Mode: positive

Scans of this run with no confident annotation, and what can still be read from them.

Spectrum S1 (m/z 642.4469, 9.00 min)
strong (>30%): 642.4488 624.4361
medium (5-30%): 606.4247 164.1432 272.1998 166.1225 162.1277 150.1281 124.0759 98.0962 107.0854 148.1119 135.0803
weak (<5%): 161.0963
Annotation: Fragments with one fitting formula: 166.1225 C10H16NO+, 164.1432 C11H18N+, 162.1277 C11H16N+, 148.1119 C10H14N+, 135.0803 C9H11O+, 124.0759 C7H10NO+, 107.0854 C8H11+, 98.0962 C6H12N+. No confident formula. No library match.

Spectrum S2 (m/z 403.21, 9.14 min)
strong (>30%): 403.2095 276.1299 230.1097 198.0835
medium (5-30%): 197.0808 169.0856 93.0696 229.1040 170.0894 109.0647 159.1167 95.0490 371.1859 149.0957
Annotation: Fragments with one fitting formula: 159.1167 C12H15+, 149.0957 C10H13O+, 109.0647 C7H9O+, 95.0490 C6H7O+, 93.0696 C7H9+. No confident formula. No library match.

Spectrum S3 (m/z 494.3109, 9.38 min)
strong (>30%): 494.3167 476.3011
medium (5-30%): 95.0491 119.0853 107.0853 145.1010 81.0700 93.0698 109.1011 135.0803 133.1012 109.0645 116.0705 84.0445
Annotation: Fragments with one fitting formula: 135.0803 C9H11O+, 119.0853 C9H11+, 116.0705 C5H10NO2+, 109.1011 C8H13+, 109.0645 C7H9O+, 107.0853 C8H11+, 95.0491 C6H7O+, 93.0698 C7H9+, 84.0445 C4H6NO+, 81.0700 C6H9+. Often a marker: 84.0445 (glutamate or glutamine fragment); isomers are possible. No confident formula. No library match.

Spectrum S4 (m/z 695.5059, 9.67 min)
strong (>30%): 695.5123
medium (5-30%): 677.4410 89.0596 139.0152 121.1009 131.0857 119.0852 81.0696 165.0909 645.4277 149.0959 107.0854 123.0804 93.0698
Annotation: Fragments with one fitting formula: 165.0909 C10H13O2+, 149.0959 C10H13O+, 131.0857 C10H11+, 123.0804 C8H11O+, 121.1009 C9H13+, 119.0852 C9H11+, 107.0854 C8H11+, 93.0698 C7H9+, 89.0596 C4H9O2+, 81.0696 C6H9+. Often a marker: 89.0596 (polyethylene glycol unit); isomers are possible. No confident formula. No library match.

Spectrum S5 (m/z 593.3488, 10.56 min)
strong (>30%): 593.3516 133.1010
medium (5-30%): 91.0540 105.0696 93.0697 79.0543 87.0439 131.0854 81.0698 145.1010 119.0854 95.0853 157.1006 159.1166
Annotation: Fragments with one fitting formula: 159.1166 C12H15+, 157.1006 C12H13+, 131.0854 C10H11+, 119.0854 C9H11+, 105.0696 C8H9+, 95.0853 C7H11+, 93.0697 C7H9+, 91.0540 C7H7+, 87.0439 C4H7O2+, 81.0698 C6H9+, 79.0543 C6H7+. Often a marker: 91.0540 (benzyl or tropylium); isomers are possible. No confident formula. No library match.
